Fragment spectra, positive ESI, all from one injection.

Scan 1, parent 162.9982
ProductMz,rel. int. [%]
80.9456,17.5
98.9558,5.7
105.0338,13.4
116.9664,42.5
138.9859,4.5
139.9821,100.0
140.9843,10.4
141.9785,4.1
Likely inorganic or metal-containing ion. (p = 0.80). RT = 0.8 min

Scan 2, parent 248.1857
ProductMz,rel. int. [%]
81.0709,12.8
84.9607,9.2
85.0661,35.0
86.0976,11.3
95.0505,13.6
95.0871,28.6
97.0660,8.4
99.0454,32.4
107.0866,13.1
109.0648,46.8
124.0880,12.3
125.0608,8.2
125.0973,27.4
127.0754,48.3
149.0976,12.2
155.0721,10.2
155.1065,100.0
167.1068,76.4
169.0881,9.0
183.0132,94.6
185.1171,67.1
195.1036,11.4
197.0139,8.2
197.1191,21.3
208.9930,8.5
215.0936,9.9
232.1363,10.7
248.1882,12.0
Likely formula C12H22O4 ([M+NH4]+, ion C12H26NO4+). (p = 0.76). RT = 0.8 min.
Annotated peaks: 248.1882 = precursor | 185.1171 = C10H17O3+ | 167.1068 = C10H15O2+ | 155.1065 = C9H15O2+ | 127.0754 = C7H11O2+ | 125.0608 = C7H9O2+ | 109.0648 = C7H9O+ | 107.0866 = C8H11+ | 81.0709 = C6H9+

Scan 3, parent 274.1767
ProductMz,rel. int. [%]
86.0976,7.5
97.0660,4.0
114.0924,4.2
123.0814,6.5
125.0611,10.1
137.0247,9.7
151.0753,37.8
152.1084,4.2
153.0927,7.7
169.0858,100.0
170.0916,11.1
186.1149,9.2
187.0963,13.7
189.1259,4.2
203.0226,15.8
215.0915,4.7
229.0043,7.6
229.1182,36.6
Best ion formula, uncertain: C12H24N3O4+. A better scan would help confirm this. (p = 0.52). RT = 0.9 min.
Annotated peaks: 229.1182 = C10H17N2O4+ | 187.0963 = C9H15O4+ | 169.0858 = C9H13O3+ | 151.0753 = C9H11O2+ | 114.0924 = C6H12NO+

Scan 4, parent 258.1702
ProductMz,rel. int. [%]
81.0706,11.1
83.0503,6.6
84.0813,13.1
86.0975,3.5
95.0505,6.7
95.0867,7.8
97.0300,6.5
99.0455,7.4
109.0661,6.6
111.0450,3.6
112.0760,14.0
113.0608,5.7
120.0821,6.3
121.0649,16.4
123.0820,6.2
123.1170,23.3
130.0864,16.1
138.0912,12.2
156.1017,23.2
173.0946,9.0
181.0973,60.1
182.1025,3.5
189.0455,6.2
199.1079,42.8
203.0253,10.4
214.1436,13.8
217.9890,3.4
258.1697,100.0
Best ion formula, uncertain: C13H24NO4+. A better scan would help confirm this. RT = 0.9 min

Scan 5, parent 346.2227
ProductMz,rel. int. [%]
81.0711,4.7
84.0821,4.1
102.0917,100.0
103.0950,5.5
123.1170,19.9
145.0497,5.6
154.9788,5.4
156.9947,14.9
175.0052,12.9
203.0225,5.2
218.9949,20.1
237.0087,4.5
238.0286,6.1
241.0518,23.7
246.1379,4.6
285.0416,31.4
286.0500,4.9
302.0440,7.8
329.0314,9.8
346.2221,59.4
Best ion formula, uncertain: C17H32NO6+. (p = 0.50). RT = 0.9 min.
Annotated peaks: 346.2221 = precursor | 145.0497 = C6H9O4+ | 123.1170 = C9H15+ | 102.0917 = C5H12NO+

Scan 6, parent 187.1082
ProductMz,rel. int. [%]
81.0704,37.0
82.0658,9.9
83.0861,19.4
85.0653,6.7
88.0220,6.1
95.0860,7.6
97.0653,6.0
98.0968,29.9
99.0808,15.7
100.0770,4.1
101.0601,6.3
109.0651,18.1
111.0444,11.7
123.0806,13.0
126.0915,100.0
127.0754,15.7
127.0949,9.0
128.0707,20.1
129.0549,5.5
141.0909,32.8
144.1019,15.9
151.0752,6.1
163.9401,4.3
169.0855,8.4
Likely formula C8H14N2O3 ([M+H]+, ion C8H15N2O3+). (p = 0.80). RT = 0.9 min.
Annotated peaks: 144.1019 = C7H14NO2+ | 129.0549 = C6H9O3+ | 128.0707 = C6H10NO2+ | 127.0754 = C7H11O2+ | 126.0915 = C7H12NO+ | 111.0444 = C6H7O2+ | 109.0651 = C7H9O+ | 101.0601 = C5H9O2+ | 99.0808 = C6H11O+ | 98.0968 = C6H12N+ | 97.0653 = C6H9O+ | 95.0860 = C7H11+ | 85.0653 = C5H9O+ | 83.0861 = C6H11+ | 82.0658 = C5H8N+ | 81.0704 = C6H9+

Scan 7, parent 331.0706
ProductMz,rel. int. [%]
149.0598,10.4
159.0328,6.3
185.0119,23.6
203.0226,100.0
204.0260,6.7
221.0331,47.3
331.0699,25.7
Tentative formulas, best first: C11H15N4O6S+ 0.53. Top candidate: [M+H]+ of C11H14N4O6S. If C11H15N4O6S+: fragments: 185.0119 C4H9O6S+, 159.0328 C4H7N4OS+, 149.0598 C9H9O2+. RT = 0.9 min

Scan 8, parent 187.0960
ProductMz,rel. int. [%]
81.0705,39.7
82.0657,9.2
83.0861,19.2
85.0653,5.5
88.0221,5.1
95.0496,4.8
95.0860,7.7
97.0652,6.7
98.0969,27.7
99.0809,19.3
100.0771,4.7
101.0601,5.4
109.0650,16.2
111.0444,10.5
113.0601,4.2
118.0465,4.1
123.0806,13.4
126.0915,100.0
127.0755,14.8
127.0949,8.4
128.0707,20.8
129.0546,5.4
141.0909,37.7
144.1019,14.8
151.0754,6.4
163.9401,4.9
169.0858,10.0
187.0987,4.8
Likely formula C9H14O4 ([M+H]+, ion C9H15O4+). (p = 0.75). RT = 0.9 min.
Annotated peaks: 187.0987 = precursor | 169.0858 = C9H13O3+ | 151.0754 = C9H11O2+ | 141.0909 = C8H13O2+ | 129.0546 = C6H9O3+ | 127.0755 = C7H11O2+ | 113.0601 = C6H9O2+ | 111.0444 = C6H7O2+ | 109.0650 = C7H9O+ | 101.0601 = C5H9O2+ | 99.0809 = C6H11O+ | 97.0652 = C6H9O+ | 95.0860 = C7H11+ | 95.0496 = C6H7O+ | 85.0653 = C5H9O+ | 83.0861 = C6H11+ | 81.0705 = C6H9+

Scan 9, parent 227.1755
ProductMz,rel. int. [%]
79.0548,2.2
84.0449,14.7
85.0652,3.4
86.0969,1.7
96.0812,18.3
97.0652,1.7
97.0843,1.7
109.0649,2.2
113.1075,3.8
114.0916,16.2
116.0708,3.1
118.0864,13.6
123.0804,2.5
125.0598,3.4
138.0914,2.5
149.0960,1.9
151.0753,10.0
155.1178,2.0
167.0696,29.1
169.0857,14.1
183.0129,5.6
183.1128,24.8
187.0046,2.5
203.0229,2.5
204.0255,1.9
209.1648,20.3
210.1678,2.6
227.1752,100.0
Ion formula C12H23N2O2+; adduct and structure open. (p = 0.93). RT = 0.9 min.
Annotated peaks: 227.1752 = precursor | 209.1648 = C12H21N2O+ | 183.1128 = C9H15N2O2+ | 155.1178 = C8H15N2O+ | 149.0960 = C10H13O+ | 138.0914 = C8H12NO+ | 125.0598 = C7H9O2+ | 118.0864 = C5H12NO2+ | 116.0708 = C5H10NO2+ | 114.0916 = C6H12NO+ | 113.1075 = C6H13N2+ | 109.0649 = C7H9O+ | 97.0652 = C6H9O+ | 96.0812 = C6H10N+ | 86.0969 = C5H12N+ | 85.0652 = C5H9O+ | 84.0449 = C4H6NO+ | 79.0548 = C6H7+

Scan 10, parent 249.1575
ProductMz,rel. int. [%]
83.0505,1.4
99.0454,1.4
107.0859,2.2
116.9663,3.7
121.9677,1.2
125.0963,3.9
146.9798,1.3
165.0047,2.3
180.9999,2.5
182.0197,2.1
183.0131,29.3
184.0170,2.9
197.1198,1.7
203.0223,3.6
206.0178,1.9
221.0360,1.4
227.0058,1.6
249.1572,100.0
Ion formula C12H22N2NaO2+; adduct and structure open. Another ion of the same compound would help confirm this. RT = 0.9 min

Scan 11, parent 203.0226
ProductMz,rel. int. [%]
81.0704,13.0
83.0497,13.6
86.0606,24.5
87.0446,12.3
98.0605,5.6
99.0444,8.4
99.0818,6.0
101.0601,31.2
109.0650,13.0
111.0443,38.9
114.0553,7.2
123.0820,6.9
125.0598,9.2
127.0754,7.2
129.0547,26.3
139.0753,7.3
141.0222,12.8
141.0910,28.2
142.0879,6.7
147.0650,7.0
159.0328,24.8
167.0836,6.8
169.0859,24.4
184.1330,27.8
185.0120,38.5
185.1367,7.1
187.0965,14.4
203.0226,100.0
Neutral losses: H2O to 185.0120, CO2 to 159.0328. Low-mass fragments fit 114.0553 C5H8NO2+, 111.0443 C6H7O2+, 99.0444 C5H7O2+, 98.0605 C5H8NO+, 87.0446 C4H7O2+, 86.0606 C4H8NO+, 83.0497 C5H7O+. RT = 0.9 min

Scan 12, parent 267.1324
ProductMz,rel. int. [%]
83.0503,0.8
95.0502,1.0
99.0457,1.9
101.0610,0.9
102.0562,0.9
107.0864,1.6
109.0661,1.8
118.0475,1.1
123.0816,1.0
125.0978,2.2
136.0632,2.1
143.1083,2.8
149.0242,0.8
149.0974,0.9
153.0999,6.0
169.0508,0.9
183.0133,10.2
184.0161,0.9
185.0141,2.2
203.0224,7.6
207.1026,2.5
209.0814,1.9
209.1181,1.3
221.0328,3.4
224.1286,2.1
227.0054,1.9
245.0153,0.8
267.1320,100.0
No confident match or formula. RT = 0.9 min

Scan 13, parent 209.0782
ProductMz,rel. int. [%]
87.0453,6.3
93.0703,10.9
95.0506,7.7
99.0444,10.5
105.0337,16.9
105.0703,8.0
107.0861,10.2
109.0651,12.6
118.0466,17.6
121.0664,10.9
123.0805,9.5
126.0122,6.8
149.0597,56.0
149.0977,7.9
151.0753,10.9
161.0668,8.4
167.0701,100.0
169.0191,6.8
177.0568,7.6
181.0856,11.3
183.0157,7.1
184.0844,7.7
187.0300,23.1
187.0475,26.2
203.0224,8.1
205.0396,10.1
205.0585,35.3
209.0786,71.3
Likely formula C9H14O4 ([M+Na]+, ion C9H14NaO4+). Another ion of the same compound would help confirm this. (p = 0.89). RT = 0.9 min.
Annotated peaks: 209.0786 = precursor | 167.0701 = C9H11O3+ | 151.0753 = C9H11O2+ | 149.0597 = C9H9O2+ | 109.0651 = C7H9O+ | 107.0861 = C8H11+ | 105.0703 = C8H9+ | 105.0337 = C7H5O+ | 99.0444 = C5H7O2+ | 93.0703 = C7H9+

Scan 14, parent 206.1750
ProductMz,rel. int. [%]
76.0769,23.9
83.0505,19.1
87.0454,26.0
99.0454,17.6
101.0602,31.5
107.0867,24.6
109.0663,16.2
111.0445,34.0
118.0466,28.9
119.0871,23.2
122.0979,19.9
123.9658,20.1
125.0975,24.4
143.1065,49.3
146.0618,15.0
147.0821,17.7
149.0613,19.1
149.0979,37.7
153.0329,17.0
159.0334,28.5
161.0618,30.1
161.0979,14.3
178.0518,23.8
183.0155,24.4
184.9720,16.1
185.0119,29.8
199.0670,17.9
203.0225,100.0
Likely formula C10H20O3 ([M+NH4]+, ion C10H24NO3+). Much of the strong signal is not assigned to this ion. RT = 0.9 min

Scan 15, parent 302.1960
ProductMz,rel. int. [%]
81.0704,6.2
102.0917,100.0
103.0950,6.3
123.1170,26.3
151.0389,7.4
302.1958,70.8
Likely CC1(C)CC(OC(=O)CCC(=O)O)CC(C)(C)N1CCO (C15H27NO5, [M+H]+). (p = 0.71). RT = 0.9 min.
Structure candidates for C15H27NO5 [M+H]+, most likely first: CC1(C)CC(OC(=O)CCC(=O)O)CC(C)(C)N1CCO 0.71 | not listed 0.29
Annotated peaks: 302.1958 = precursor | 151.0389 = C8H7O3+ | 123.1170 = C9H15+ | 102.0917 = C5H12NO+ | 81.0704 = C6H9+

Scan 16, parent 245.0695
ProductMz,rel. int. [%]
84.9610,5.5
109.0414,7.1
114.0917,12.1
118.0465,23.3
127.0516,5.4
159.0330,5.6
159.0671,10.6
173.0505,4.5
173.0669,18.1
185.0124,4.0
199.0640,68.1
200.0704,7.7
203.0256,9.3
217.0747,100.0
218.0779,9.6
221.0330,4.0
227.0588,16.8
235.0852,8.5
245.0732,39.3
Likely metal adduct ion. A better scan would help confirm this. (p = 0.83). RT = 0.9 min

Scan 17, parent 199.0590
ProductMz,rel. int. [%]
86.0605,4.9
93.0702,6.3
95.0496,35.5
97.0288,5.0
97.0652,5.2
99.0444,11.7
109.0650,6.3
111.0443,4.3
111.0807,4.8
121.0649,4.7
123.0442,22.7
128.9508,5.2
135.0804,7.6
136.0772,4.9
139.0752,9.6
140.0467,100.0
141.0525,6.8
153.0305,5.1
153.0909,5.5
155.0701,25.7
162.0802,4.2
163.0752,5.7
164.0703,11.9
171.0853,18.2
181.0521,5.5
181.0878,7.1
Tentatively Syringic acid, COc1cc(C(=O)O)cc(OC)c1O or a related isomer (C9H10O5, [M+H]+). Class: Benzene and substituted derivatives. (p = 0.53). RT = 0.9 min.
Structure candidates for C9H10O5 [M+H]+, most likely first: Syringic acid, COc1cc(C(=O)O)cc(OC)c1O 0.25 | 3-Hydroxy-4,5-dimethoxybenzoic acid, COc1cc(C(=O)O)cc(O)c1OC 0.16 | not listed 0.59
Annotated peaks: 155.0701 = C8H11O3+ | 140.0467 = C7H8O3+• | 123.0442 = C7H7O2+ | 121.0649 = C8H9O+ | 111.0807 = C7H11O+ | 111.0443 = C6H7O2+ | 109.0650 = C7H9O+ | 99.0444 = C5H7O2+ | 97.0652 = C6H9O+ | 97.0288 = C5H5O2+ | 95.0496 = C6H7O+ | 93.0702 = C7H9+

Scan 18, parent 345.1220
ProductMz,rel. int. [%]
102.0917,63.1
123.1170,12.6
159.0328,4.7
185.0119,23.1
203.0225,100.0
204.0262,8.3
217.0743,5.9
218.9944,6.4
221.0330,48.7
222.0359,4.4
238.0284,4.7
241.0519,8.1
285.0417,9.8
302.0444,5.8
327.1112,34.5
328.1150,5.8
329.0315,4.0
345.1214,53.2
Tentative formulas, best first: C14H22N2O6P+ 0.09. Neutral losses: H2O to 327.1112. Low-mass fragments fit 123.1170 C9H15+, 102.0917 C5H12NO+. RT = 1.0 min

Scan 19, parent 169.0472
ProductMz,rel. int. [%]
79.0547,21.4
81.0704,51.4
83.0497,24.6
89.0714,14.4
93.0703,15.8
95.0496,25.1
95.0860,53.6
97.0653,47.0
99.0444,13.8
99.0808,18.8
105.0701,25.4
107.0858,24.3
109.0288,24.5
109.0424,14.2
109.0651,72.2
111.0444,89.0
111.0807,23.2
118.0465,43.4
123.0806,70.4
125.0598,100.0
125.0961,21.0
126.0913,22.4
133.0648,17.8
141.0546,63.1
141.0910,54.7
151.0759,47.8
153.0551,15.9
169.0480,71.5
Best ion formula, uncertain: C6H10NaO4+. A better scan would help confirm this. Much of the strong signal is not assigned to this ion. RT = 1.0 min

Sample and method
Source given for the study: environmental samples
Instrument: Q-Exactive
Preparation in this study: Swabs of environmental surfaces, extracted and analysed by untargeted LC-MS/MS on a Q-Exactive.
Setting: human habitat
Material: environmental swab
Study: MS Human Habitat Group 2
Keywords: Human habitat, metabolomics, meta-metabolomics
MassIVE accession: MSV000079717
